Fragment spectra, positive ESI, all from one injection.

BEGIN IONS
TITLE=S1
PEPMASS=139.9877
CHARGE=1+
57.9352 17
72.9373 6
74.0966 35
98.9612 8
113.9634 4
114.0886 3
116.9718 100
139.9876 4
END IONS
Likely inorganic or metal-containing ion. (p = 0.80). Eluted at 8.0 min.

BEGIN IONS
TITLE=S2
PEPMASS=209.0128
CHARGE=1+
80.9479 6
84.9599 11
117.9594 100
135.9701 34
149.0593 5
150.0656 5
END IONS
Likely inorganic or metal-containing ion. (p = 0.80). Eluted at 8.1 min.

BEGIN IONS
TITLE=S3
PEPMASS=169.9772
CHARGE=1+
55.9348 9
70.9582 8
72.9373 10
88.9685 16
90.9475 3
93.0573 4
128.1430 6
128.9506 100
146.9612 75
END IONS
Likely inorganic or metal-containing ion. (p = 0.80). Eluted at 7.9 min.

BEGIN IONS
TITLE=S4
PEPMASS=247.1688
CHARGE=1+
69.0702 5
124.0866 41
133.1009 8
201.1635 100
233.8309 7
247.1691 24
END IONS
Likely formula C16H22O2 ([M+H]+, ion C16H23O2+). (p = 0.85). Eluted at 7.7 min.
Peak assignments: m/z 69.0702 C5H9+; m/z 133.1009 C10H13+; m/z 201.1635 C15H21+ (loss of CH2O2); m/z 247.1691 C16H23O2+ precursor
Ranked candidates for C16H22O2 [M+H]+: 2-[4-[(1R,2R)-2-methylcyclohexyl]phenyl]propanoic acid, CC(C(=O)O)c1ccc(C2CCCCC2C)cc1 (0.12); CC1CC2CC1C1C2C2CC1C1(CCOC1=O)C2 (0.10); CC1CC2CC1C1C3CC(C21)C1(CCOC1=O)C3 (0.06); something else (0.72)

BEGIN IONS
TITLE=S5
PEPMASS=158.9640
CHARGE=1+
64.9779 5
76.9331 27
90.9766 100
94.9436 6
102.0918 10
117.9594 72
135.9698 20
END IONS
Likely inorganic or metal-containing ion. (p = 0.80). Eluted at 8.1 min.

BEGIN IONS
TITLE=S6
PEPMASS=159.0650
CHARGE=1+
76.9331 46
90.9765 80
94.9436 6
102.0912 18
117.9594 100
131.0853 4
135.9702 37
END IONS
Likely inorganic or metal-containing ion. (p = 0.80). Eluted at 7.7 min.

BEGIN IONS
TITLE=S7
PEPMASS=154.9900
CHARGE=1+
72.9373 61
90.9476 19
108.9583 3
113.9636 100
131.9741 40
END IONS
Likely inorganic or metal-containing ion. (p = 0.80). Eluted at 7.7 min.

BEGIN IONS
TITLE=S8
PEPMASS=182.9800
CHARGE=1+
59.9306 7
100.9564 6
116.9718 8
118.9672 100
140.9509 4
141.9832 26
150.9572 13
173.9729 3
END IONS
Likely inorganic or metal-containing ion. (p = 0.80). Eluted at 8.0 min.

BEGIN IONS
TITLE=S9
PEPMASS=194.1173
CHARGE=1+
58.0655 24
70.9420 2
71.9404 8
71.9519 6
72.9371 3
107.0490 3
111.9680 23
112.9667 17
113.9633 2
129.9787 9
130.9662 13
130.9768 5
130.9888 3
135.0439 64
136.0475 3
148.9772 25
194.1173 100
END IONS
Likely formula C11H16NO2 ([M]+, ion C11H16NO2+). Eluted at 8.0 min.

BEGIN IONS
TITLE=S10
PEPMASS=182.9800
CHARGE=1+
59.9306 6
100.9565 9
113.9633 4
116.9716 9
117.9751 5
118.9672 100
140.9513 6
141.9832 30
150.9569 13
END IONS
Likely inorganic or metal-containing ion. (p = 0.80). Eluted at 7.7 min.

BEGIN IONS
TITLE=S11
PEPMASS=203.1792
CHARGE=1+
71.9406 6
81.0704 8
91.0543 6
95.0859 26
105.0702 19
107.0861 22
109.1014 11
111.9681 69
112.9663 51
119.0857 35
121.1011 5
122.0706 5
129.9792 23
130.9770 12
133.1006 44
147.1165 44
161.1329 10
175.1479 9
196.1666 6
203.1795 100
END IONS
Ion formula C15H23+; adduct and structure open. (p = 1.00). Eluted at 8.0 min.
Peak assignments: m/z 81.0704 C6H9+; m/z 91.0543 C7H7+; m/z 95.0859 C7H11+; m/z 105.0702 C8H9+ (loss of C7H14); m/z 107.0861 C8H11+ (loss of C7H12); m/z 109.1014 C8H13+ (loss of C7H10); m/z 119.0857 C9H11+ (loss of C6H12); m/z 121.1011 C9H13+ (loss of C6H10); m/z 133.1006 C10H13+ (loss of C5H10); m/z 147.1165 C11H15+ (loss of C4H8); m/z 161.1329 C12H17+ (loss of C3H6); m/z 175.1479 C13H19+ (loss of C2H4); m/z 203.1795 C15H23+ precursor

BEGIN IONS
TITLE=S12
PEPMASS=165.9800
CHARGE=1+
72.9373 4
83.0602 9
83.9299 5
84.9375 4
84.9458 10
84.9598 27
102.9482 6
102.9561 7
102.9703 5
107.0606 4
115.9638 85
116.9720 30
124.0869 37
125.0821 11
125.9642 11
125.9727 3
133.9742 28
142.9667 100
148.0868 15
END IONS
Likely inorganic or metal-containing ion. (p = 0.80). Eluted at 8.1 min.

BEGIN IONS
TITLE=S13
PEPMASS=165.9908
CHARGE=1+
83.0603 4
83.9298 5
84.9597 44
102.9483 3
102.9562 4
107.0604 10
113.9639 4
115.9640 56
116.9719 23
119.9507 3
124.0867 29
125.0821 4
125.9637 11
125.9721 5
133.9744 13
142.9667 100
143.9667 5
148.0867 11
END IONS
Likely inorganic or metal-containing ion. (p = 0.80). Eluted at 7.9 min.

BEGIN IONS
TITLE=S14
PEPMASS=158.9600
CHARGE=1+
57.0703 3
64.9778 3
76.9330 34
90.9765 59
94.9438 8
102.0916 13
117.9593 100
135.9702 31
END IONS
Likely inorganic or metal-containing ion. (p = 0.80). Eluted at 7.7 min.

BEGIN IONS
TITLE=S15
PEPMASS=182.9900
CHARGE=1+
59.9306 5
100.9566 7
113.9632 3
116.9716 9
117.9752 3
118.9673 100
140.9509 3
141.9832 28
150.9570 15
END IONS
Likely inorganic or metal-containing ion. (p = 0.80). Eluted at 7.9 min.

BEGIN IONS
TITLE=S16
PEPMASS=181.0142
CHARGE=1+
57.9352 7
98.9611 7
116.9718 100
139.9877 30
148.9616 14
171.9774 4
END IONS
Likely inorganic or metal-containing ion. (p = 0.80). Eluted at 8.1 min.

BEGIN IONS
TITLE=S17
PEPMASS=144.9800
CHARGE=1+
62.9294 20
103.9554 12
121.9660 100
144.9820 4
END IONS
Likely inorganic or metal-containing ion. This scan alone may not settle the call. (p = 0.78). Eluted at 7.7 min.

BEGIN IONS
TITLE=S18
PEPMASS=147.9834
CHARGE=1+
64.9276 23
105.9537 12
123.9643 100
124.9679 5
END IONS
Likely inorganic or metal-containing ion. (p = 0.80). Eluted at 8.2 min.

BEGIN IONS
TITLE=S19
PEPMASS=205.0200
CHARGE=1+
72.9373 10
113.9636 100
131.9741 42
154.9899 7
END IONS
Likely inorganic or metal-containing ion. (p = 0.80). Eluted at 7.9 min.

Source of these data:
Source: Rattus
Acquired on: Q Exactive
Preparation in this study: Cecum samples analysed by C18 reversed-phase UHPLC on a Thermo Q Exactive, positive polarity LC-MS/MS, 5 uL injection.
Material: cecum
Method: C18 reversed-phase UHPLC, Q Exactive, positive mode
Title: SEED - Rat Cecum
MassIVE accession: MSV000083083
